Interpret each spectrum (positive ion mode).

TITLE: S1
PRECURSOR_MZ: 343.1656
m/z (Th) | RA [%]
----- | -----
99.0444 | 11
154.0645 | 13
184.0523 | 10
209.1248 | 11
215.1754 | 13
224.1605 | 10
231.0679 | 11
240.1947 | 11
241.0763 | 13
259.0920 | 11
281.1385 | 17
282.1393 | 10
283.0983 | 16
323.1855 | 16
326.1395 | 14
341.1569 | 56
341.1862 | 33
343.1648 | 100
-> Precursor loses NH3 to 326.1395. By mass alone: 99.0444 C5H7O2+. No confident formula. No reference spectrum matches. RT 2.8 min.

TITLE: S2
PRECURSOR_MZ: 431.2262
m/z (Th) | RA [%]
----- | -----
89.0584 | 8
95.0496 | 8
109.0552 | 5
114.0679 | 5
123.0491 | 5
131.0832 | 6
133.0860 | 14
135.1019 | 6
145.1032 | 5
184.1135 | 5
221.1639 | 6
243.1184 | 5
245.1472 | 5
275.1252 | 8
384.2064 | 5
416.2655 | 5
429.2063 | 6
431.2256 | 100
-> Ion formula probably C19H36NaO9+. Another ion of the same compound would help confirm this. RT 2.8 min.

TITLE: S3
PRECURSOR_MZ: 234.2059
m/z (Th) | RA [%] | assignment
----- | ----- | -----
88.0749 | 6 | C4H10NO+ (loss of C8H18O2)
117.0563 | 4 | 
129.1031 | 3 | 
135.1174 | 3 | C10H15+ (loss of C2H13NO3)
136.1752 | 3 | 
143.0837 | 4 | 
147.1177 | 3 | 
149.0405 | 3 | 
166.9445 | 4 | 
172.1734 | 5 | 
186.1837 | 51 | C11H24NO+ (loss of CH4O2)
191.0293 | 2 | 
198.9035 | 4 | 
216.0114 | 2 | 
216.1925 | 3 | 
234.2052 | 100 | C12H28NO3+ (precursor)
-> Likely formula C12H27NO3 ([M+H]+, ion C12H28NO3+). This scan alone may not settle the call. RT 2.8 min.
Candidates for C12H27NO3 [M+H]+, with the chance of each: N,N-bis(2-hydroxyethyl)octan-1-amine oxide, CCCCCCCC[N+]([O-])(CCO)CCO: 48% | CCCCC(CC)C[N+]([O-])(CCO)CCO (in silico): 3% | other: 49%

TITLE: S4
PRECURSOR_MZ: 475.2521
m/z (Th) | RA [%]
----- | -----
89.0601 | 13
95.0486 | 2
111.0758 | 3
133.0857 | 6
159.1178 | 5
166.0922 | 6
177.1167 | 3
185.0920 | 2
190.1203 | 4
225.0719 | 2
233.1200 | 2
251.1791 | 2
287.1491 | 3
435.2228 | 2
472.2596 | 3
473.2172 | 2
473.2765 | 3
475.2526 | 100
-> Ion formula probably C21H40NaO10+. Another ion of the same compound would help confirm this. RT 2.8 min.

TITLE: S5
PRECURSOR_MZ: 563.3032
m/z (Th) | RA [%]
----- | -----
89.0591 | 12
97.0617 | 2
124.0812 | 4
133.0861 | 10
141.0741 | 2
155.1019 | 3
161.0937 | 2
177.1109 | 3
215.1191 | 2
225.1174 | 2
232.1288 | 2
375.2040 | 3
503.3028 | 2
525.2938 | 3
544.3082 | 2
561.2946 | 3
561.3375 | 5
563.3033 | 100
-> By mass alone: 133.0861 C6H13O3+, 89.0591 C4H9O2+. Commonly read as 133.0861 (polyethylene glycol unit), 89.0591 (polyethylene glycol unit), though other structures fit. No confident formula. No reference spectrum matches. RT 2.9 min.

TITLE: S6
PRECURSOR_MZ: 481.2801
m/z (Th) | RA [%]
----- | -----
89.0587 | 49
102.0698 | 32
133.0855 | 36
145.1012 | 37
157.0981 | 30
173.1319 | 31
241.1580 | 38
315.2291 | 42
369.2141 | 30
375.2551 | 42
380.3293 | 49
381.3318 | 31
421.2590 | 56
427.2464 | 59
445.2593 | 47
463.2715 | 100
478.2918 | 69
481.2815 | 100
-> Ion formula probably C26H41O8+. This scan alone may not settle the call. RT 2.9 min.

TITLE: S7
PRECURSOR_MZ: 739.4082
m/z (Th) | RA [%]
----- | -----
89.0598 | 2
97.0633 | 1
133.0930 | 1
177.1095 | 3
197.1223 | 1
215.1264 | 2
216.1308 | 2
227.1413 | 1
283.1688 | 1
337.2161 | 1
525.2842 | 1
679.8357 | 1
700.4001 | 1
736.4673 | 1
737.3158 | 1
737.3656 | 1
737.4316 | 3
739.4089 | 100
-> Ion formula C33H64NaO16+; adduct and structure open. Another ion of the same compound would help confirm this. RT 2.9 min.

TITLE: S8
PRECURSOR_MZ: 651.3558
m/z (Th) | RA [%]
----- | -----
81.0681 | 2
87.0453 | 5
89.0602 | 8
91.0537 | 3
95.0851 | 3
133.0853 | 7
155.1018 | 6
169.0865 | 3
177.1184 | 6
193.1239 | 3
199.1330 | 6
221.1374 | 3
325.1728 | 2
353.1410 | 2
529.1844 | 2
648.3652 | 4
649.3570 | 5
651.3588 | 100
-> Ion formula probably C29H56NaO14+. Another ion of the same compound would help confirm this. RT 2.9 min.

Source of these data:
Species: Homo sapiens
MS platform: maXis
Study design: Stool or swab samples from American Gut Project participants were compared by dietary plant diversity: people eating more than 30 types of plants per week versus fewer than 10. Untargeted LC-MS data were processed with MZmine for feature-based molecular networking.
Method: maXis QTOF LC-MS
Treatment: diet with fewer than 10 types of plants
Title: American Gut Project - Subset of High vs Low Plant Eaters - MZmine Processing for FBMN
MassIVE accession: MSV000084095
